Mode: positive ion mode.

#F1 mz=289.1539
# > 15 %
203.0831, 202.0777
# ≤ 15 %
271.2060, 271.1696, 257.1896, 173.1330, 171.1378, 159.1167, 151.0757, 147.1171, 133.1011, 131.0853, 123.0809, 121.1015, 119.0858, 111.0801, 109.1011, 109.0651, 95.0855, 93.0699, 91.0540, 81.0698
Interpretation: Ion formula C12H27NaO4P+; adduct and structure open. This ion alone may not settle the call. RT 9.8 min.

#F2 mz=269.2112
# > 15 %
269.2106 [C16H29O3+ precursor], 251.2005 [C16H27O2+], 233.1903 [C16H25O+], 215.1790 [C16H23+], 205.1951 [C15H25+], 203.0810, 202.0777, 141.1273 [C9H17O+], 139.1118 [C9H15O+], 135.1169 [C10H15+], 123.1168 [C9H15+], 123.0803 [C8H11O+], 121.1011 [C9H13+], 109.1012 [C8H13+], 107.0855 [C8H11+], 95.0855 [C7H11+], 93.0698 [C7H9+], 81.0698 [C6H9+], 71.0855 [C5H11+], 69.0699 [C5H9+], 57.0699 [C4H9+]
# ≤ 15 %
83.0856 [C6H11+]
Interpretation: Ion formula C16H29O3+; adduct and structure open. RT 9.8 min.

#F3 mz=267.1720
# > 15 %
202.0777, 155.0469 [C4H12O4P+], 98.9841 [H4O4P+]
# ≤ 15 %
267.1748 [C12H28O4P+ precursor], 249.1847, 221.1902, 211.1098 [C8H20O4P+], 209.1170, 209.0790, 203.0833, 169.0859, 140.0108, 123.1169 [C9H15+], 123.0803 [C8H11O+], 121.1013 [C9H13+], 113.0959 [C7H13O+], 109.1012 [C8H13+], 109.0649 [C7H9O+], 107.0855 [C8H11+], 95.0854 [C7H11+], 81.0700 [C6H9+], 69.0699 [C5H9+]
Interpretation: [M+H]+ of C12H27O4P; best candidate, uncertain: Tributyl phosphate, CCCCOP(=O)(OCCCC)OCCCC. Likely class: Organic phosphoric acids and derivatives. RT 9.8 min.
Candidates for C12H27O4P [M+H]+, with the chance of each: Tributyl phosphate, CCCCOP(=O)(OCCCC)OCCCC: 0.57 | Triisobutyl phosphate, CC(C)COP(=O)(OCC(C)C)OCC(C)C: 0.04 | not listed: 0.39

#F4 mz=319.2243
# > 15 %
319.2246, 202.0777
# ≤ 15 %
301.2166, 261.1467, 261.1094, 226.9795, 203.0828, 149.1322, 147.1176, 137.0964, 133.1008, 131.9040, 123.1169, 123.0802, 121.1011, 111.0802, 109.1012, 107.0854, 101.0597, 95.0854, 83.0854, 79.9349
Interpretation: Ion formula C18H32NaO3+; adduct and structure open. This ion alone may not settle the call. RT 9.7 min.

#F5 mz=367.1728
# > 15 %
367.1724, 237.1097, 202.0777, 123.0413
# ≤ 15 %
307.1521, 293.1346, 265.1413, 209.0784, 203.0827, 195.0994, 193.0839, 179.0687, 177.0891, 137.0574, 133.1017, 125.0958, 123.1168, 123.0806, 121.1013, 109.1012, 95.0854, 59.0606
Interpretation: C17H28NaO7+; most likely C17H28O7 as [M+Na]+. No structure assigned. RT 9.8 min.

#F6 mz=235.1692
# > 15 %
235.1692 [C15H23O2+ precursor], 217.1950, 202.0777
# ≤ 15 %
203.0836, 179.1067 [C11H15O2+], 161.1325 [C12H17+], 147.1169 [C11H15+], 137.0961 [C9H13O+], 135.1168 [C10H15+], 133.1011 [C10H13+], 123.1169 [C9H15+], 123.0805 [C8H11O+], 121.1011 [C9H13+], 119.0855 [C9H11+], 109.1012 [C8H13+], 107.0855 [C8H11+], 105.0698 [C8H9+], 95.0855 [C7H11+], 93.0697 [C7H9+], 81.0698 [C6H9+], 67.0542 [C5H7+], 57.0699 [C4H9+]
Interpretation: C15H23O2+; most likely C15H22O2 as [M+H]+. No structure assigned. RT 9.8 min.
Candidates for C15H22O2 [M+H]+, with the chance of each: 3,5-Ditert-butyl-4-hydroxybenzaldehyde, CC(C)(C)c1cc(C=O)cc(C(C)(C)C)c1O: 0.16 | 3,5-Di-tert-butylsalicylaldehyde, CC(C)(C)c1cc(C=O)c(O)c(C(C)(C)C)c1: 0.04 | not listed: 0.80

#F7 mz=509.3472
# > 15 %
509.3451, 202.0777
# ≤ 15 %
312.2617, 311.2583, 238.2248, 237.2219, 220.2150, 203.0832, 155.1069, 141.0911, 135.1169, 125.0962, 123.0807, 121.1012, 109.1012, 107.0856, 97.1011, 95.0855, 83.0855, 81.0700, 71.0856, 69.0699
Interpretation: Ranked ion formulas (unconfirmed): C29H49O7+ (score 0.61, explains 80%). The first would be C29H48O7 as [M+H]+. Assuming C29H49O7+: fragments: 311.2583 C19H35O3+, 237.2219 C16H29O+, 155.1069 C9H15O2+, 141.0911 C8H13O2+, 135.1169 C10H15+, 125.0962 C8H13O+, 123.0807 C8H11O+, 109.1012 C8H13+, 107.0856 C8H11+, 97.1011 C7H13+, 95.0855 C7H11+, 83.0855 C6H11+, 81.0700 C6H9+, 71.0856 C5H11+, 69.0699 C5H9+. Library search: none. RT 9.8 min.

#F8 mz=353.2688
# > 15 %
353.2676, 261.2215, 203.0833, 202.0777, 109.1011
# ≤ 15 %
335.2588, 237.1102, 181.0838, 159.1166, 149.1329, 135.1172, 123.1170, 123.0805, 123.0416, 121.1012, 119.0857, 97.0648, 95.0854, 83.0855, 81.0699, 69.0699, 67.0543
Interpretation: C21H37O4+; most likely C21H36O4 as [M+H]+. No structure assigned. RT 9.7 min.

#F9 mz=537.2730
# > 15 %
537.2719 [C25H45O10S+ precursor], 311.2582 [C19H35O3+], 237.2214 [C16H29O+], 219.2108 [C16H27+], 202.0777, 191.0010 [C6H7O5S+], 135.1169 [C10H15+], 127.0390 [C6H7O3+], 121.1012 [C9H13+], 111.0441 [C6H7O2+], 109.0284 [C6H5O2+], 95.0855 [C7H11+], 81.0699 [C6H9+]
# ≤ 15 %
132.9956 [C4H5O3S+], 123.1168 [C9H15+], 109.1012 [C8H13+], 97.1012 [C7H13+], 85.0284 [C4H5O2+], 83.0855 [C6H11+], 73.0284 [C3H5O2+], 69.0699 [C5H9+], 67.0543 [C5H7+]
Interpretation: Tentative composition C25H45O10S+. This ion alone may not settle the call. RT 9.8 min.

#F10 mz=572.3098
# > 15 %
329.2687 [C19H37O4+], 311.2581 [C19H35O3+], 237.2212 [C16H29O+], 219.2107 [C16H27+], 202.0777, 135.1169 [C10H15+], 121.1012 [C9H13+]
# ≤ 15 %
255.2321 [C16H31O2+], 203.0832, 163.1482 [C12H19+], 149.1322 [C11H17+], 137.1327 [C10H17+], 123.1167 [C9H15+], 109.1009 [C8H13+], 107.0857 [C8H11+], 97.1013 [C7H13+], 97.0649 [C6H9O+], 95.0854 [C7H11+], 83.0855 [C6H11+], 81.0698 [C6H9+], 69.0698 [C5H9+], 67.0543 [C5H7+]
Interpretation: Probably SQMG 16:1, C25H46O11S, as [M+NH4]+. RT 9.8 min.

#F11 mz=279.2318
# > 15 %
279.2318 [C18H31O2+ precursor], 219.1742 [C15H23O+], 202.0777, 137.0962 [C9H13O+], 109.1011 [C8H13+], 95.0855 [C7H11+], 81.0699 [C6H9+]
# ≤ 15 %
261.2215 [C18H29O+], 203.0811, 163.1117 [C11H15O+], 149.1325 [C11H17+], 139.1118 [C9H15O+], 137.1324 [C10H17+], 135.1168 [C10H15+], 123.1169 [C9H15+], 121.1012 [C9H13+], 111.0804 [C7H11O+], 107.0854 [C8H11+], 93.0698 [C7H9+], 83.0854 [C6H11+], 69.0698 [C5H9+], 67.0542 [C5H7+]
Interpretation: Ion formula C18H31O2+; adduct and structure open. RT 9.8 min.

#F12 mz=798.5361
# > 15 %
798.5369 [C43H76NO12+ precursor], 780.5253 [C43H74NO11+], 618.4726 [C37H64NO6+], 202.0777
# ≤ 15 %
636.4832 [C37H66NO7+], 620.4880, 380.2428 [C21H34NO5+], 362.2320, 313.2736 [C19H37O3+], 306.2065 [C18H28NO3+], 288.1958 [C18H26NO2+], 239.2364, 206.1173, 203.0813, 95.0854, 91.0387
Interpretation: Tentative composition C43H76NO12+. RT 9.9 min.

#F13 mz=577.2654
# > 15 %
577.2645 [C25H46NaO11S+ precursor], 351.2508 [C19H36NaO4+]
# ≤ 15 %
559.2555 [C25H44NaO10S+], 479.2968, 443.2760, 393.2614, 341.0525, 249.0041, 230.9933, 212.9832, 203.0812, 202.0777, 149.0209, 115.0367
Interpretation: C25H46NaO11S+; most likely C25H46O11S as [M+Na]+. No structure assigned. Likely class: Glycerolipids. RT 9.8 min.

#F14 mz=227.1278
# > 15 %
227.1277 [C12H19O4+ precursor], 202.0777, 125.0960 [C8H13O+], 97.1011 [C7H13+]
# ≤ 15 %
203.0820, 191.1065 [C12H15O2+], 189.1121 [C9H17O4+], 171.1014 [C9H15O3+], 169.0860 [C9H13O3+], 151.1482, 135.0805 [C9H11O+], 123.1168 [C9H15+], 123.0803 [C8H11O+], 121.1011 [C9H13+], 109.1009 [C8H13+], 109.0648 [C7H9O+], 107.0855 [C8H11+], 95.0855 [C7H11+], 83.0854 [C6H11+], 81.0698 [C6H9+], 69.0698 [C5H9+], 67.0542 [C5H7+]
Interpretation: C12H19O4+; most likely C12H18O4 as [M+H]+. No structure assigned. RT 9.9 min.
Candidates for C12H18O4 [M+H]+, with the chance of each: C#CCOC(=O)CCCCCCCC(=O)O (in silico): 0.10 | not listed: 0.90

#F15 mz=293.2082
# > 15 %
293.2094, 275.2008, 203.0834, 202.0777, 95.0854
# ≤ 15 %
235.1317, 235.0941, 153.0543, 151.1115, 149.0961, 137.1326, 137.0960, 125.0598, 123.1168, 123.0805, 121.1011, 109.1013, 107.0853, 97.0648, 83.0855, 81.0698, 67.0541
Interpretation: Ion formula C16H30NaO3+; adduct and structure open. This ion alone may not settle the call. RT 9.9 min.

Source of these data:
Listed for the study as a whole: Synechococcus, environmental samples
Instrument: Orbitrap Exploris 480
Method: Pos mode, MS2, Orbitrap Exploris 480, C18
Material: algal extract only
Title: DOM Interlab Ring Trial LCMS - Lab 26
MassIVE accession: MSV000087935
